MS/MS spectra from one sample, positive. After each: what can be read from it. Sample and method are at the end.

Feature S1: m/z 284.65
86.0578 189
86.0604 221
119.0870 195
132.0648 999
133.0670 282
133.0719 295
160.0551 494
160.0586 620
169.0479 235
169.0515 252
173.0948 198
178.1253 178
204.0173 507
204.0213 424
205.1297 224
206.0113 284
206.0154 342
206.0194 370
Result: Unknown. It comes off at 14.8 min.

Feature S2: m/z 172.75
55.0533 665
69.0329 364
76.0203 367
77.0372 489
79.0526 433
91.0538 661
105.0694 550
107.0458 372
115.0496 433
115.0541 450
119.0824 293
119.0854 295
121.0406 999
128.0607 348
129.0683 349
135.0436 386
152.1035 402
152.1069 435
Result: Unassigned. It comes off at 14.8 min.

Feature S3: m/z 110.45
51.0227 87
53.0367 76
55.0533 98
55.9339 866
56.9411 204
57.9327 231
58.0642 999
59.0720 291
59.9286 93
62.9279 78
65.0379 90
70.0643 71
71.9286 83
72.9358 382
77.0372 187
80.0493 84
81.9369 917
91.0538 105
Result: No annotation. It comes off at 14.9 min.

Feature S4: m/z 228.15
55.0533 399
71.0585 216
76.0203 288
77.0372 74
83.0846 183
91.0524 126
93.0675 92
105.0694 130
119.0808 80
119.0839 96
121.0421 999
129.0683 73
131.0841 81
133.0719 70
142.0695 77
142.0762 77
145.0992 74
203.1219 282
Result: No annotation. It comes off at 14.9 min.

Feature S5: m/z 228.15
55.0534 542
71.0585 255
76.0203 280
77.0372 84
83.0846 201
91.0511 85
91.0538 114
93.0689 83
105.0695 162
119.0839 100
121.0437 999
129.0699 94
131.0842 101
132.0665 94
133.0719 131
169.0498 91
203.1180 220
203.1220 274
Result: Fragments with one fitting formula: 129.0699 C10H9+. It comes off at 14.9 min.

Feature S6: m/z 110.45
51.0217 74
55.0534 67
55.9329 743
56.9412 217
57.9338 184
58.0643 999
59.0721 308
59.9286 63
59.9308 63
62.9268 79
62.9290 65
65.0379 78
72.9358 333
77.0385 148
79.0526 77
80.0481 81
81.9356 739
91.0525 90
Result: Unknown. It comes off at 14.9 min.

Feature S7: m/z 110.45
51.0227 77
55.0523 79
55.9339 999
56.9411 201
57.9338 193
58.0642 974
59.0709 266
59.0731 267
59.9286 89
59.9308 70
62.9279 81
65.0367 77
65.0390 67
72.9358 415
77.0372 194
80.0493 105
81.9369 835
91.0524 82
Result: No confident match or formula. It comes off at 14.9 min.

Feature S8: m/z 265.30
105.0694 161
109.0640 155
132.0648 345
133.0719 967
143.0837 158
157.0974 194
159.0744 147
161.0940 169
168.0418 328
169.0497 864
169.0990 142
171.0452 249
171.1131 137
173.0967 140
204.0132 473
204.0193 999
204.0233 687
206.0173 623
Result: No annotation. It comes off at 14.9 min.

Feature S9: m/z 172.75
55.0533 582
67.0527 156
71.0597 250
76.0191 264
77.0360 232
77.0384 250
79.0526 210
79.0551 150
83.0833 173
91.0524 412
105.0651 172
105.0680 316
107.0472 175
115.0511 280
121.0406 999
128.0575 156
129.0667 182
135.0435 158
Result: Unknown. It comes off at 15.0 min.

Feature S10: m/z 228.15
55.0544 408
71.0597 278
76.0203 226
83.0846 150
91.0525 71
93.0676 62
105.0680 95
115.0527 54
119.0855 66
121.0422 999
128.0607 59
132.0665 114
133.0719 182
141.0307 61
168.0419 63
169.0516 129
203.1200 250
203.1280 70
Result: Fragments with one fitting formula: 119.0855 C9H11+, 55.0544 C4H7+. It comes off at 14.9 min.

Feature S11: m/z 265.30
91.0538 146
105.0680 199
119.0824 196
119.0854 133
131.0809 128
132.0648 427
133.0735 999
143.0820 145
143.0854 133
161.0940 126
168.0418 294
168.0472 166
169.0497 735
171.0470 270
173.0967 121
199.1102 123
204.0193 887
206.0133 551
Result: Not annotated. It comes off at 14.9 min.

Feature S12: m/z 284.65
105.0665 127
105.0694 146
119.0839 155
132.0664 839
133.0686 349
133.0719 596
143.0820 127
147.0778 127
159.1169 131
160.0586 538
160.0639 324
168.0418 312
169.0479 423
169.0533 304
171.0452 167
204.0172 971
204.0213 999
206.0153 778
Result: Unassigned. It comes off at 15.0 min.

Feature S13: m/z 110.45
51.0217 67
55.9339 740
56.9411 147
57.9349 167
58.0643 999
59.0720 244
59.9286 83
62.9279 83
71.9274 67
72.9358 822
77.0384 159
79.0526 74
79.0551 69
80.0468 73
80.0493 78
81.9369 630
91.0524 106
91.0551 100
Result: Unassigned. It comes off at 14.8 min.

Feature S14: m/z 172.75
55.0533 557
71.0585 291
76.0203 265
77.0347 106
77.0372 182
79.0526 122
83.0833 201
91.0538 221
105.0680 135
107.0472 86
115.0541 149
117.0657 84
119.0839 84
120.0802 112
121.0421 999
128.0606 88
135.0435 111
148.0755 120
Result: No annotation. It comes off at 14.9 min.

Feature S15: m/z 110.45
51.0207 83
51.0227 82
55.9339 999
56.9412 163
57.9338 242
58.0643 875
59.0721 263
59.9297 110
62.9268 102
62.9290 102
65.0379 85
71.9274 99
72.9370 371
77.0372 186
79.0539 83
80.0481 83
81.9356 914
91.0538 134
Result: No confident match or formula. It comes off at 14.9 min.

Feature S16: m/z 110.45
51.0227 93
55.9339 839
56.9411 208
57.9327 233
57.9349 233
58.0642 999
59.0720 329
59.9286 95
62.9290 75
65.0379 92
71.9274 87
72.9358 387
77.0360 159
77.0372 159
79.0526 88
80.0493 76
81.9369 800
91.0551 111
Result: No annotation. It comes off at 14.9 min.

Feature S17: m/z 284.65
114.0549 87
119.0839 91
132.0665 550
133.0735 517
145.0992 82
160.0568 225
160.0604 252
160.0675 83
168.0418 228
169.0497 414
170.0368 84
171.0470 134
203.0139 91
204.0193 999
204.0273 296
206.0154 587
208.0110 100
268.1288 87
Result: No annotation. It comes off at 14.9 min.

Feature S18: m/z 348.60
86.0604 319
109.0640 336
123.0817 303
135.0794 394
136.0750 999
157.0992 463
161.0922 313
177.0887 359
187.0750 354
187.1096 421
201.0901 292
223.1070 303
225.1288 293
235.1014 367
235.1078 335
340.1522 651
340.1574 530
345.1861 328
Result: Fragments with one fitting formula: 86.0604 C4H8NO+. It comes off at 14.9 min.

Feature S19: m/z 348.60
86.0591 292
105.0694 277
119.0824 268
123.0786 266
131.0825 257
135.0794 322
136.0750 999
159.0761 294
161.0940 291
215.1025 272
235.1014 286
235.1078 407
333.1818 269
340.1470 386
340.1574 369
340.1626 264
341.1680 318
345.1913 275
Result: No confident match or formula. It comes off at 14.9 min.

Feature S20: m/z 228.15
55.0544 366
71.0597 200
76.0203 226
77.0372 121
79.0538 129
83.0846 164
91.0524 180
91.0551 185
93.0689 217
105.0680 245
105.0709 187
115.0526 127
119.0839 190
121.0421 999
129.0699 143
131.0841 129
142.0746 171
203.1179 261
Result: Fragments with one fitting formula: 129.0699 C10H9+, 79.0538 C6H7+, 55.0544 C4H7+. It comes off at 14.9 min.

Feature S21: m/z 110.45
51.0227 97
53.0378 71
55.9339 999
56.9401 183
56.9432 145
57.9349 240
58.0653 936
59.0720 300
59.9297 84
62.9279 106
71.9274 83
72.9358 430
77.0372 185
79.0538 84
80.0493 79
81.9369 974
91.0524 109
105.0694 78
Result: Not annotated. It comes off at 14.9 min.

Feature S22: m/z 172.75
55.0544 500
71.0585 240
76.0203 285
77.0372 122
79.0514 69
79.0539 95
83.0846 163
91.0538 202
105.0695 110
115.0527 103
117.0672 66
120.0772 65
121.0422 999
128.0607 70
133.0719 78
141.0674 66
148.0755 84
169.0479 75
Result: Not annotated. It comes off at 14.9 min.

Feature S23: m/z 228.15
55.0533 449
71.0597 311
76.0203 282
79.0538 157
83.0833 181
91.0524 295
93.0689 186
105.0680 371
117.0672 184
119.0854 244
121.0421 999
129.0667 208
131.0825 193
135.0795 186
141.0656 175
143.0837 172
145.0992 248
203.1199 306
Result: Fragments with one fitting formula: 119.0854 C9H11+, 79.0538 C6H7+. It comes off at 15.0 min.

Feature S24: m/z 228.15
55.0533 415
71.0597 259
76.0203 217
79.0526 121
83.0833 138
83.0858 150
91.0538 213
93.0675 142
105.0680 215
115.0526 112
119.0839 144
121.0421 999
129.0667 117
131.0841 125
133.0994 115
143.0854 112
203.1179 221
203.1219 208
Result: Fragments with one fitting formula: 143.0854 C11H11+, 83.0858 C6H11+. It comes off at 14.9 min.

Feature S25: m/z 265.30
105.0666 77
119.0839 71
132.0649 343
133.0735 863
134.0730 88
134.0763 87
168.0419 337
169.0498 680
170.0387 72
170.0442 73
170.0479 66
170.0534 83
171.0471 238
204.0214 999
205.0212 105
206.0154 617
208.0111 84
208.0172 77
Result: Not annotated. It comes off at 14.9 min.

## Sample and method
Study organism: Water
Material: drinking water passive sampler extract
Method: in-house method, reversed-phase LC-HRMS
Tags: Network
